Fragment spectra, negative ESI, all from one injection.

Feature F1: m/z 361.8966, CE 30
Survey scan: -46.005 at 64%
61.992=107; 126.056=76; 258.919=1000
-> Reads as inorganic or metal-containing ion. This scan alone may not settle the call. Retention time: 620 s.

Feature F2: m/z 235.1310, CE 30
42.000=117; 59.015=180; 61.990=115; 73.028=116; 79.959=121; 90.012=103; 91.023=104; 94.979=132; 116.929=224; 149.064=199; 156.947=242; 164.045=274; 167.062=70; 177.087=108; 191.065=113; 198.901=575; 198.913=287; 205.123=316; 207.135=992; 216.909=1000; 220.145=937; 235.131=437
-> Fragments with one fitting formula: 73.028 C3H5O2-, 59.015 C2H3O2-. No formula scored well. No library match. The spectrum may be mixed. Retention time: 706 s.

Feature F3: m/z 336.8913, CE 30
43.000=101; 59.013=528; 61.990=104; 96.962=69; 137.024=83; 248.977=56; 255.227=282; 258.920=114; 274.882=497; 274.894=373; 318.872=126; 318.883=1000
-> Neutral losses: H2O to 318.883. Fragments with one fitting formula: 59.013 C2H3O2-. No formula scored well. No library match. Retention time: 703 s.

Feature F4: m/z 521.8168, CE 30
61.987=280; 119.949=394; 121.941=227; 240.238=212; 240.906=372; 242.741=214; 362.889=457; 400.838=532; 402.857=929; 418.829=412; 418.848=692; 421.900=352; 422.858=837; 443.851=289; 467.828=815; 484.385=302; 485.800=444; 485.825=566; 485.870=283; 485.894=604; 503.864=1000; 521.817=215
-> Neutral losses: 2 H2O to 485.800. No formula scored well. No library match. Retention time: 613 s.

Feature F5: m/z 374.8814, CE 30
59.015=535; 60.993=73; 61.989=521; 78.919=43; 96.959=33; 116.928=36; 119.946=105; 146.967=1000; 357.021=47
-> Probably not a sample metabolite as such: salt cluster ion, C2H7N2O11P2K2-. Retention time: 660 s.

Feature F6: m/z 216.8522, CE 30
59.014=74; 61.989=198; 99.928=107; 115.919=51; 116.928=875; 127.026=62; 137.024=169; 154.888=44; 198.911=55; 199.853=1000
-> Reads as inorganic or metal-containing ion. Retention time: 672 s.

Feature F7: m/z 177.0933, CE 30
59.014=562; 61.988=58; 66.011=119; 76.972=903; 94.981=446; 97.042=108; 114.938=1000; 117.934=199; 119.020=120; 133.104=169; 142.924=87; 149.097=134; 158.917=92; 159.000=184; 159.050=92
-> Fragments with one fitting formula: 59.014 C2H3O2-. No formula scored well. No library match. The spectrum may be mixed. Retention time: 683 s.

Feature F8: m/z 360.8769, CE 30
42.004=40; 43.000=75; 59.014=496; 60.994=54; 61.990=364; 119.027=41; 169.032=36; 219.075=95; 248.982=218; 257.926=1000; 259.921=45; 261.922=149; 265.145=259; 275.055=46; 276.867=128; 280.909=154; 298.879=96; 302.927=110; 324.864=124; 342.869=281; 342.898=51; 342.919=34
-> Fragments with one fitting formula: 59.014 C2H3O2-. No formula scored well. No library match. The spectrum may be mixed. Retention time: 639 s.

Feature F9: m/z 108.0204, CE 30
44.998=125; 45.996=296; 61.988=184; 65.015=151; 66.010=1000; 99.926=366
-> Neutral losses: C2H2O to 66.010, HNCO to 65.015. No formula scored well. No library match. Retention time: 665 s.

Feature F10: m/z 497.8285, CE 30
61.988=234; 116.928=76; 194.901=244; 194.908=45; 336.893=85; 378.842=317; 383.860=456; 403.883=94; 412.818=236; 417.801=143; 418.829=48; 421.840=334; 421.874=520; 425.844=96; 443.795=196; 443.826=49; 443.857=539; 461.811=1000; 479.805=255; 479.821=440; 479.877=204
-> Neutral losses: H2O to 479.821, 2 H2O to 461.811. No formula scored well. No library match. Retention time: 612 s.

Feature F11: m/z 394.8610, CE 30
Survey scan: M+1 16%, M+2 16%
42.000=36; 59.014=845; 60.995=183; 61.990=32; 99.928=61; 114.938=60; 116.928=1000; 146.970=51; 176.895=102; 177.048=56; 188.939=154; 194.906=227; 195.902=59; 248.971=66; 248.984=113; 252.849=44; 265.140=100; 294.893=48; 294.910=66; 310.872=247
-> Reads as inorganic or metal-containing ion. This scan alone may not settle the call. Retention time: 669 s.

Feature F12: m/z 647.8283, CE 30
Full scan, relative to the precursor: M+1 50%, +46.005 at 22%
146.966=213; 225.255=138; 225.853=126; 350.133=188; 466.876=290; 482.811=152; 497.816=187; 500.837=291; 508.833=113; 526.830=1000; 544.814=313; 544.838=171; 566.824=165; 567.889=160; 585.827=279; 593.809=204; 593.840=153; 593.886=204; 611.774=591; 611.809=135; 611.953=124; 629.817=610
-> Neutral losses: H2O to 629.817, 2 H2O to 611.809. No formula scored well. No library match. Retention time: 630 s.

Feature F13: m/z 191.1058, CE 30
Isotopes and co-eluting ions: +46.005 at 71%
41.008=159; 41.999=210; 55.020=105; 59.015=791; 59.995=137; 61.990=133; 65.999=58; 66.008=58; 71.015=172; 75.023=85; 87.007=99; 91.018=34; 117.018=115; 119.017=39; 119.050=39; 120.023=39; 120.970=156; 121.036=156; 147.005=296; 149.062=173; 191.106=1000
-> Fragments with one fitting formula: 71.015 C3H3O2-, 59.015 C2H3O2-, 55.020 C3H3O-. No formula scored well. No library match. Retention time: 658 s.

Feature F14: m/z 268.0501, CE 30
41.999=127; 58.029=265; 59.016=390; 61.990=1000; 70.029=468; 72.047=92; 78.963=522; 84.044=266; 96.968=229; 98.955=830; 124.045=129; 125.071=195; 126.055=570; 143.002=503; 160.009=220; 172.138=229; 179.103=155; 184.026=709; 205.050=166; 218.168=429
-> Fragments with one fitting formula: 70.029 C3H4NO-, 58.029 C2H4NO-. No formula scored well. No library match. The spectrum may be mixed. Retention time: 684 s.

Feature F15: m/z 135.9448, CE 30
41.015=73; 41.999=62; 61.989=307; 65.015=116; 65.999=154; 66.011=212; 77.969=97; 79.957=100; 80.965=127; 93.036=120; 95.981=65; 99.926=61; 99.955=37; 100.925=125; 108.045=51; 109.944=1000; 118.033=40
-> Reads as inorganic or metal-containing ion. The spectrum may be mixed. Retention time: 621 s.

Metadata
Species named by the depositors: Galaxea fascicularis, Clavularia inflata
MS platform: ABI Sciex 6600 TripleTOF
Sample: time: 72 h; method: HILIC, negative mode; treatment: heat stress (33 °C); material: whole coral holobiont; chromatography: HILIC; ACQUITY UPLC BEH Amide (100 x 2.1mm,1.7um)
Project: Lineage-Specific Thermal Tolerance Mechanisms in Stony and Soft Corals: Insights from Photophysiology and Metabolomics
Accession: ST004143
